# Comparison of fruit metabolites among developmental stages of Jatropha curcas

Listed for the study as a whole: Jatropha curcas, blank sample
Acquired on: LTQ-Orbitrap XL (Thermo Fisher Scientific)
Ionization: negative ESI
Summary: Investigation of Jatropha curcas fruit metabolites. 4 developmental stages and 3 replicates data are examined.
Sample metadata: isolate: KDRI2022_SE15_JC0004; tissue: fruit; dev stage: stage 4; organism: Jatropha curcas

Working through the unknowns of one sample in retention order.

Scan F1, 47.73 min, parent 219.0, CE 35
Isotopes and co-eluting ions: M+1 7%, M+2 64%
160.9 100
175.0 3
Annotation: Ion formula C8H5Cl2O3-; adduct and structure open. A better scan would help confirm this.

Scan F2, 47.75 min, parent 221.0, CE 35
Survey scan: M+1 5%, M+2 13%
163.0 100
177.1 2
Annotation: Ion formula C8H5Cl2O3-; adduct and structure open. The selected precursor is its M+2 isotope peak.

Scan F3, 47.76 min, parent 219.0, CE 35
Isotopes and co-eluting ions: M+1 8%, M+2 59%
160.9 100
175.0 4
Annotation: [M-H]- of C8H6Cl2O3; best candidate, uncertain: 2,4-Dichlorophenoxyacetic acid, O=C(O)COc1ccc(Cl)cc1Cl.

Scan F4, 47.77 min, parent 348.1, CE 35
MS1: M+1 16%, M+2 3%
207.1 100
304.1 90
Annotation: Tentatively Ampicillin, CC1(C)SC2C(NC(=O)C(N)c3ccccc3)C(=O)N2C1C(=O)O or a related isomer (C16H19N3O4S, [M-H]-). A better scan would help confirm this.
Structure candidates for C16H19N3O4S [M-H]-, most likely first: Ampicillin, CC1(C)SC2C(NC(=O)C(N)c3ccccc3)C(=O)N2C1C(=O)O 0.56; CC1(C)SC2CN(NC(=O)Cc3ccccc3)C(=O)N2C1C(=O)O 0.03; CC1(C(=O)O)CSC2C(NC(=O)C(N)c3ccccc3)C(=O)N2C1 0.03; something else 0.38

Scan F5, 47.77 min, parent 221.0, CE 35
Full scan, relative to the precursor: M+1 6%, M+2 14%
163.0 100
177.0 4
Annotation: Ion formula C8H5Cl2O3-; adduct and structure open. The selected precursor is its M+2 isotope peak.

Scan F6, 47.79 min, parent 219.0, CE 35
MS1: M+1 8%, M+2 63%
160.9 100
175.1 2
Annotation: [M-H]- of C8H6Cl2O3; best candidate, uncertain: 2,4-Dichlorophenoxyacetic acid, O=C(O)COc1ccc(Cl)cc1Cl.

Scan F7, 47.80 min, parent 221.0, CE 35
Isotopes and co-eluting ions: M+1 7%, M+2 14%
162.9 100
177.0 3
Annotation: Best ion formula, uncertain: C8H5Cl2O3-. The selected precursor is its M+2 isotope peak.

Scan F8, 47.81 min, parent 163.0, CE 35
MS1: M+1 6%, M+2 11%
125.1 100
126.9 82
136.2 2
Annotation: Likely inorganic or metal-containing ion. A better scan would help confirm this.

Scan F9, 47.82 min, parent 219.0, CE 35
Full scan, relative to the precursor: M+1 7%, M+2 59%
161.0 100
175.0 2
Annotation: Best ion formula, uncertain: C8H5Cl2O3-. A better scan would help confirm this.

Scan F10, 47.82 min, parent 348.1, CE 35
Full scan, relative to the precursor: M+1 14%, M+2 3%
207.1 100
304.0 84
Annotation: Best ion formula, uncertain: C16H18N3O4S-. A better scan would help confirm this.

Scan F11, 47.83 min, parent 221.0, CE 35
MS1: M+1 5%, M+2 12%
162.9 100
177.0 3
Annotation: Ion formula C8H5Cl2O3-; adduct and structure open. The selected precursor is its M+2 isotope peak.

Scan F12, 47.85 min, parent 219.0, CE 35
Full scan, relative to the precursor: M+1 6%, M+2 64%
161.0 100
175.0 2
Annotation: [M-H]- of C8H6Cl2O3; best candidate, uncertain: 2,4-Dichlorophenoxyacetic acid, O=C(O)COc1ccc(Cl)cc1Cl.
Structure candidates for C8H6Cl2O3 [M-H]-, most likely first: 2,4-Dichlorophenoxyacetic acid, O=C(O)COc1ccc(Cl)cc1Cl 0.66; 3,4-dichlorophenoxyacetic acid, O=C(O)COc1ccc(Cl)c(Cl)c1 0.06; something else 0.28

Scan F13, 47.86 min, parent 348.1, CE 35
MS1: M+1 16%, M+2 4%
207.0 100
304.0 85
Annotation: Tentatively Ampicillin, CC1(C)SC2C(NC(=O)C(N)c3ccccc3)C(=O)N2C1C(=O)O or a related isomer (C16H19N3O4S, [M-H]-). A better scan would help confirm this.
Structure candidates for C16H19N3O4S [M-H]-, most likely first: Ampicillin, CC1(C)SC2C(NC(=O)C(N)c3ccccc3)C(=O)N2C1C(=O)O 0.56; CC1(C)SC2CN(NC(=O)Cc3ccccc3)C(=O)N2C1C(=O)O 0.03; CC1(C(=O)O)CSC2C(NC(=O)C(N)c3ccccc3)C(=O)N2C1 0.03; something else 0.38

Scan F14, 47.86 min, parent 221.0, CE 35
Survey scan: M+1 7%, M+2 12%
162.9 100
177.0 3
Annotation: Ion formula C8H5Cl2O3-; adduct and structure open. The selected precursor is its M+2 isotope peak.

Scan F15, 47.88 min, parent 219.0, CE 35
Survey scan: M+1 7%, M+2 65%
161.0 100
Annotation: Ion formula C8H5Cl2O3-; adduct and structure open. A better scan would help confirm this.

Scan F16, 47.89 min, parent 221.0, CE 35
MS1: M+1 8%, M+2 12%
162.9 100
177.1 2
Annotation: Ion formula C8H5Cl2O3-; adduct and structure open. The selected precursor is its M+2 isotope peak.

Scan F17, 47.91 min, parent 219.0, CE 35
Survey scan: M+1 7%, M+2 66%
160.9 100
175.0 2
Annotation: Best ion formula, uncertain: C8H5Cl2O3-. A better scan would help confirm this.

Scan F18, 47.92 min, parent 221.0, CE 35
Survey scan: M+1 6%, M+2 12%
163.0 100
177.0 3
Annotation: Ion formula C8H5Cl2O3-; adduct and structure open. The selected precursor is its M+2 isotope peak.

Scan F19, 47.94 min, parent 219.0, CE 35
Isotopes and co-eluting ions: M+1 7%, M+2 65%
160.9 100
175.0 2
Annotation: Best ion formula, uncertain: C8H5Cl2O3-.

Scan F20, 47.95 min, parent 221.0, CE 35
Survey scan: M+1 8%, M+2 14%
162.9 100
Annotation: Ion formula C8H5Cl2O3-; adduct and structure open. The selected precursor is its M+2 isotope peak.

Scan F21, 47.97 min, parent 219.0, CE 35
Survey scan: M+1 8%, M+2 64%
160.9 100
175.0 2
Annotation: Ion formula C8H5Cl2O3-; adduct and structure open. A better scan would help confirm this.

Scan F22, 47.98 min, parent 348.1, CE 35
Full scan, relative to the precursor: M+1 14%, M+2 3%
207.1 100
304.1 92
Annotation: Best ion formula, uncertain: C16H18N3O4S-. A better scan would help confirm this.

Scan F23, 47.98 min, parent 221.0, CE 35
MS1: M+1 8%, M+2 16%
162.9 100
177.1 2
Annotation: Best ion formula, uncertain: C8H5Cl2O3-. The selected precursor is its M+2 isotope peak.

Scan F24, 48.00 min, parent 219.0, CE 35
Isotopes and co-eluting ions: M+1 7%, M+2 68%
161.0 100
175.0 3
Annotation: Best ion formula, uncertain: C8H5Cl2O3-. A better scan would help confirm this.

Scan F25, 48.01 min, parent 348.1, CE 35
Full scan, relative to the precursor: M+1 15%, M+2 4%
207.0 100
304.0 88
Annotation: Tentatively Ampicillin, CC1(C)SC2C(NC(=O)C(N)c3ccccc3)C(=O)N2C1C(=O)O or a related isomer (C16H19N3O4S, [M-H]-). A better scan would help confirm this.
Structure candidates for C16H19N3O4S [M-H]-, most likely first: Ampicillin, CC1(C)SC2C(NC(=O)C(N)c3ccccc3)C(=O)N2C1C(=O)O 0.68; Penicillin T, CC1(C)SC2C(NC(=O)Cc3ccc(N)cc3)C(=O)N2C1C(=O)O 0.03; something else 0.29
